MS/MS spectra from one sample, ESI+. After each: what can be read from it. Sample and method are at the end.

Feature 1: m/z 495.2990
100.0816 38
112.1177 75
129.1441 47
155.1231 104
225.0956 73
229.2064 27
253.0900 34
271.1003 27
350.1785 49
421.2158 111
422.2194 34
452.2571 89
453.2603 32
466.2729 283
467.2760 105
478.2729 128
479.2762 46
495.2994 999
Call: Likely formula C28H38N4O4 ([M+H]+, ion C28H39N4O4+). Class: Macrolactams. Eluted at 3.3 min.
Peaks: 350.1785 C22H24NO3+ | 421.2158 C25H29N2O4+ (loss of C3H10N2) | 452.2571 C26H34N3O4+ (loss of C2H5N) | 466.2729 C27H36N3O4+ (loss of CH3N) | 478.2729 C28H36N3O4+ (loss of NH3) | 495.2994 C28H39N4O4+ precursor
Structure candidates for C28H38N4O4 [M+H]+, most likely first: O=C1CC2NCCCNCCCCN(CCCN1)C(=O)CCc1ccc(O)c(c1)Oc1ccc2cc1 (in silico), p=0.17 | not listed, p=0.83

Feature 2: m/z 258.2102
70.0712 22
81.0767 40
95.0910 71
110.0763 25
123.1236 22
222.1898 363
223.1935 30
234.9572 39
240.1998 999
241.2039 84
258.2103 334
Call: Best ion formula, uncertain: C14H28NO3+. This scan alone may not settle the call. Eluted at 3.4 min.

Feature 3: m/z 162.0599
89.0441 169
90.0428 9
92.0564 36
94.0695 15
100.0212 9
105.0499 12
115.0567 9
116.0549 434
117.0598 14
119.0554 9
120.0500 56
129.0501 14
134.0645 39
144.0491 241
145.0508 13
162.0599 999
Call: Likely formula C6H11NO2S ([M+H]+, ion C6H12NO2S+). Eluted at 3.4 min.
Peaks: 116.0549 C5H10NS+ (loss of CH2O2) | 120.0500 C4H10NOS+ (loss of C2H2O) | 134.0645 C5H12NOS+ (loss of CO) | 144.0491 C6H10NOS+ (loss of H2O) | 162.0599 C6H12NO2S+ precursor

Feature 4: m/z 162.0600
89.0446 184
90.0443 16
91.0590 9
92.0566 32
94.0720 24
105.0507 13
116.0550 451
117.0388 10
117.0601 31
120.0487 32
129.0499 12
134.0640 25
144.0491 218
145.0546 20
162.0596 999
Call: Likely formula C6H11NO2S ([M+H]+, ion C6H12NO2S+). Eluted at 3.4 min.
Peaks: 116.0550 C5H10NS+ (loss of CH2O2) | 120.0487 C4H10NOS+ (loss of C2H2O) | 134.0640 C5H12NOS+ (loss of CO) | 144.0491 C6H10NOS+ (loss of H2O) | 162.0596 C6H12NO2S+ precursor

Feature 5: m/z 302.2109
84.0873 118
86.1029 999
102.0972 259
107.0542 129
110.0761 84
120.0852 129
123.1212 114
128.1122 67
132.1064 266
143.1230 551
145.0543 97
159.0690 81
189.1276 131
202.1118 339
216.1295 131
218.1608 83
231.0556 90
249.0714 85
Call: Best ion formula, uncertain: C14H28N3O4+. This scan alone may not settle the call. Some main peaks are unassigned, so the spectrum may be mixed. Eluted at 3.4 min.

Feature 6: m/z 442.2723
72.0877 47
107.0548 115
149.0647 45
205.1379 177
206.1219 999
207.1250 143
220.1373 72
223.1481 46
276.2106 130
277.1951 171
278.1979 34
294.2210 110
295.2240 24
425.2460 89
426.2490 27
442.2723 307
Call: Best ion formula, uncertain: C25H36N3O4+. This scan alone may not settle the call. Some main peaks are unassigned, so the spectrum may be mixed. Eluted at 3.4 min.

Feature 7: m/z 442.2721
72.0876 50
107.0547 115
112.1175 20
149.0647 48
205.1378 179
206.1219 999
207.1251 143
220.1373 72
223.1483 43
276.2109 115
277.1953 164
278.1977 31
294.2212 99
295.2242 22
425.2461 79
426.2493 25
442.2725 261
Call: Best ion formula, uncertain: C25H36N3O4+. This scan alone may not settle the call. Some main peaks are unassigned, so the spectrum may be mixed. Eluted at 3.5 min.

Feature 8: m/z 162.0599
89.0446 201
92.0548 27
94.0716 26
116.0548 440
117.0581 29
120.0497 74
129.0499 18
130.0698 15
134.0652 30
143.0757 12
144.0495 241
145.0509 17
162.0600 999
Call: Likely formula C6H11NO2S ([M+H]+, ion C6H12NO2S+). Eluted at 3.5 min.
Peaks: 92.0548 C3H10NS+ (loss of C3H2O2) | 116.0548 C5H10NS+ (loss of CH2O2) | 120.0497 C4H10NOS+ (loss of C2H2O) | 134.0652 C5H12NOS+ (loss of CO) | 144.0495 C6H10NOS+ (loss of H2O) | 162.0600 C6H12NO2S+ precursor

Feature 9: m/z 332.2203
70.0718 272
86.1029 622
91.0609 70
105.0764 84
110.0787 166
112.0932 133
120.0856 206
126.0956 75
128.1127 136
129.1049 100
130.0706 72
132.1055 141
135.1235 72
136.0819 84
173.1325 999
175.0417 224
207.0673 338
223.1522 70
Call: Best ion formula, uncertain: C15H30N3O5+. This scan alone may not settle the call. Some main peaks are unassigned, so the spectrum may be mixed. Eluted at 3.5 min.

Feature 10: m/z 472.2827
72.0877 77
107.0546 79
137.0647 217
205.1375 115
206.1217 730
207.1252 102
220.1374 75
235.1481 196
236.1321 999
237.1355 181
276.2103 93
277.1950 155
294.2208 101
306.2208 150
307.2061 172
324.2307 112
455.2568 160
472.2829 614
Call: Best ion formula, uncertain: C26H38N3O5+. Eluted at 3.5 min.
Peaks: 235.1481 C18H19+ | 324.2307 C17H30N3O3+ | 455.2568 C26H35N2O5+ (loss of NH3) | 472.2829 C26H38N3O5+ precursor
Structure candidates for C26H37N3O5 [M+H]+, most likely first: COc1cc(CCC(=O)NCCCN(CCCCN)C(=O)CCc2ccc(O)cc2)ccc1O (in silico), p=0.07 | COc1cc(CCC(=O)NCCCCNCCCNC(=O)CCc2ccc(O)cc2)ccc1O (in silico), p=0.03 | not listed, p=0.90

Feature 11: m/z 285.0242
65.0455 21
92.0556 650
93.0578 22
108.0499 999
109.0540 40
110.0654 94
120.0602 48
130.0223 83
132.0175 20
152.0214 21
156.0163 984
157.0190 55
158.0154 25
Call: [M+H]+ of C10H9ClN4O2S, probably Sulfachloropyridazine, Nc1ccc(S(=O)(=O)Nc2ccc(Cl)nn2)cc1. Some main peaks are unassigned, so the spectrum may be mixed. Eluted at 3.5 min.

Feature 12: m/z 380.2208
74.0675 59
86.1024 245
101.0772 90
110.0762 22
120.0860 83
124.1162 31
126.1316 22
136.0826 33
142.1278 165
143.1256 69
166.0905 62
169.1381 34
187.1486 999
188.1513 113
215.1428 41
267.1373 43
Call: Likely formula C19H29N3O5 ([M+H]+, ion C19H30N3O5+). Class: Polypeptides. Eluted at 3.5 min.
Peaks: 187.1486 C14H19+
Structure candidates for C19H29N3O5 [M+H]+, most likely first: Thr-Leu-Phe, CC(C)CC(NC(=O)C(N)C(C)O)C(=O)NC(Cc1ccccc1)C(=O)O, p=0.12 | Thr-Ile-Phe, CCC(C)C(NC(=O)C(N)C(C)O)C(=O)NC(Cc1ccccc1)C(=O)O, p=0.11 | not listed, p=0.77

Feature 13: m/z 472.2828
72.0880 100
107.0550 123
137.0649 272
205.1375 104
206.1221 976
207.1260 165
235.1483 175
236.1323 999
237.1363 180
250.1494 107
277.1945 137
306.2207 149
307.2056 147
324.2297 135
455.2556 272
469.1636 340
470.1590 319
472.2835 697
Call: Best ion formula, uncertain: C26H38N3O5+. This scan alone may not settle the call. Eluted at 3.6 min.

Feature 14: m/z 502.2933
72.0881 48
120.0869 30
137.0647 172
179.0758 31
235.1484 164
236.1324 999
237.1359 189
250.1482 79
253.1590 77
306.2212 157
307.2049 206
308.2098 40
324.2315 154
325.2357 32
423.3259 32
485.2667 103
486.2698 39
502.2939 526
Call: Best ion formula, uncertain: C27H40N3O6+. Eluted at 3.6 min.
Peaks: 235.1484 C18H19+ | 253.1590 C18H21O+ | 485.2667 C27H37N2O6+ (loss of NH3)
Structure candidates for C27H39N3O6 [M+H]+, most likely first: COc1cc(CCC(=O)NCCCN(CCCCN)C(=O)CCc2ccc(O)c(OC)c2)ccc1O (in silico), p=0.09 | COc1cc(CCC(=O)NCCCCNCCCNC(=O)CCc2ccc(O)c(OC)c2)ccc1O (in silico), p=0.04 | not listed, p=0.87

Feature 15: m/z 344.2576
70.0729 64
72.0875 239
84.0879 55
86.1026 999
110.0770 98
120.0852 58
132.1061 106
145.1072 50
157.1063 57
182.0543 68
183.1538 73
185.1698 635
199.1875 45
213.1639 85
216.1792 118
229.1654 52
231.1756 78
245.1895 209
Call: Likely formula C17H33N3O4 ([M+H]+, ion C17H34N3O4+). Some main peaks are unassigned, so the spectrum may be mixed. Eluted at 3.6 min.

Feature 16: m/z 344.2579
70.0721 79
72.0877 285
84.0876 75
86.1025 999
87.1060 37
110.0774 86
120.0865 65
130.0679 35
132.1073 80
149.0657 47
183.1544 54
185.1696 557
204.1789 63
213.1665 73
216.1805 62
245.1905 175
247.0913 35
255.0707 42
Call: Likely formula C17H33N3O4 ([M+H]+, ion C17H34N3O4+). Some main peaks are unassigned, so the spectrum may be mixed. Eluted at 3.6 min.

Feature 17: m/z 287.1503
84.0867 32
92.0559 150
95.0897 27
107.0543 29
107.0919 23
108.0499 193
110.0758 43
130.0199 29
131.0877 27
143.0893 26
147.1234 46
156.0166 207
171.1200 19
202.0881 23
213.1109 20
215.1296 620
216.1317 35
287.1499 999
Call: Likely formula C12H24O6 ([M+Na]+, ion C12H24NaO6+). Class: Carboxylic acids and derivatives. This scan alone may not settle the call. Eluted at 3.6 min.
Peaks: 131.0877 C10H11+ | 215.1296 C11H19O4+ (loss of CH5NaO2) | 287.1499 C12H24NaO6+ precursor
Structure candidates for C12H24O6 [M+Na]+, most likely first: 3-[2-[2-(2-propoxyethoxy)ethoxy]ethoxy]propanoic acid, CCCOCCOCCOCCOCCC(=O)O, p=0.39 | not listed, p=0.61

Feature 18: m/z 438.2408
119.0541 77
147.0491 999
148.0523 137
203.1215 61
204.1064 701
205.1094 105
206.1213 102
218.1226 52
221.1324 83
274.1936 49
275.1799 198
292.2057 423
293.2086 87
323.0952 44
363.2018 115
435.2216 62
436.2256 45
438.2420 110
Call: Ion formula C25H32N3O4+; adduct and structure open. This scan alone may not settle the call. Some main peaks are unassigned, so the spectrum may be mixed. Eluted at 3.6 min.

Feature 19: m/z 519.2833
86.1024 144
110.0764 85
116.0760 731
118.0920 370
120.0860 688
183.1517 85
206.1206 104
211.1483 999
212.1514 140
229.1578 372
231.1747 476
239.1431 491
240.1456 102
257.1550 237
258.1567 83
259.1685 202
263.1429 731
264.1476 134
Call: Likely formula C26H38N4O7 ([M+H]+, ion C26H39N4O7+). Class: Carboxylic acids and derivatives. Eluted at 3.7 min.
Peaks: 183.1517 C10H19N2O+ | 206.1206 C12H16NO2+ | 211.1483 C16H19+ | 229.1578 C11H21N2O3+ | 231.1747 C16H23O+ | 257.1550 C17H21O2+

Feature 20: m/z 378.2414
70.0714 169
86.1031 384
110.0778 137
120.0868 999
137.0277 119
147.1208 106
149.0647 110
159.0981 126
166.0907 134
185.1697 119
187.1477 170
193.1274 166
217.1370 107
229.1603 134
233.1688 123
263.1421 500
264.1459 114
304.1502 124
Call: Best ion formula, uncertain: C20H32N3O4+. Some main peaks are unassigned, so the spectrum may be mixed. Eluted at 3.7 min.

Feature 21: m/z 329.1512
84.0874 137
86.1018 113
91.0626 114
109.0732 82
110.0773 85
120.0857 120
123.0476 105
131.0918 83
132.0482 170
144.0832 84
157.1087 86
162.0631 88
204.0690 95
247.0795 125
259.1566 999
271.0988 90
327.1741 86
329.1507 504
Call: Best ion formula, uncertain: C16H22N2NaO4+. Another ion of the same compound would help confirm this. Eluted at 3.8 min.
Peaks: 109.0732 C4H10N2Na+ | 144.0832 C10H10N+ | 329.1507 C16H22N2NaO4+ precursor

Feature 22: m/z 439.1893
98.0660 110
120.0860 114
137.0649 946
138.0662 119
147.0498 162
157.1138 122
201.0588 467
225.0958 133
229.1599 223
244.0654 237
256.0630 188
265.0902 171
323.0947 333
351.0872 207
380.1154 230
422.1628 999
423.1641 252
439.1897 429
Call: Precursor loses NH3 to 422.1628, C3H9N to 380.1154. Candidate ion formulas, none certain: C19H32N2NaO6S+ (88% of fragment height). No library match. Eluted at 3.8 min.

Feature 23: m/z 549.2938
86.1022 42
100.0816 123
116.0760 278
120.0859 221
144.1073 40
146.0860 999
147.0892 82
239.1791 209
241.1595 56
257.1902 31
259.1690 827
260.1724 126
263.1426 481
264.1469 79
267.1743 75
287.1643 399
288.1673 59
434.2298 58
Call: Best ion formula, uncertain: C27H41N4O8+. Eluted at 3.8 min.
Peaks: 241.1595 C17H21O+ | 434.2298 C22H32N3O6+

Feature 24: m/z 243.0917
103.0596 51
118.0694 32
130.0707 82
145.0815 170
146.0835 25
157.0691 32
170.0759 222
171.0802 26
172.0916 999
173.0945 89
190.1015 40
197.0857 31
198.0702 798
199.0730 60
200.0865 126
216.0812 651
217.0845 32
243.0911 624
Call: [M+H]+ of C12H10N4O2, probably lumichrome, Cc1cc2nc3[nH]c(=O)[nH]c(=O)c3nc2cc1C. Some main peaks are unassigned, so the spectrum may be mixed. Eluted at 3.8 min.

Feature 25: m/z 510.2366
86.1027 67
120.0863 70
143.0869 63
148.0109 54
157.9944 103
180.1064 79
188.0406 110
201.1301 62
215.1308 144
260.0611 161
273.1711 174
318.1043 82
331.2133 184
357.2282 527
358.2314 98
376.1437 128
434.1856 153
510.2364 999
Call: Low-mass fragments fit 143.0869 C11H11+. Formula: undetermined. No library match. Eluted at 3.9 min.

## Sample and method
Species: Mus musculus
Acquired on: impact
Study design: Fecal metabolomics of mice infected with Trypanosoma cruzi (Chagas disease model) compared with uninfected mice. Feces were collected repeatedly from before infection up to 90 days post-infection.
Latitude and longitude as deposited: 32.84 N, 117.26 W
Material: feces
Infection phase: post
Treatment: uninfected control
Method: LC-MS C18 positive ESI, maXis Impact
Health: healthy
Extract: 50% methanol
Time: day 35 post-infection
Tags: Chagas, fecal, Trypanosoma cruzi
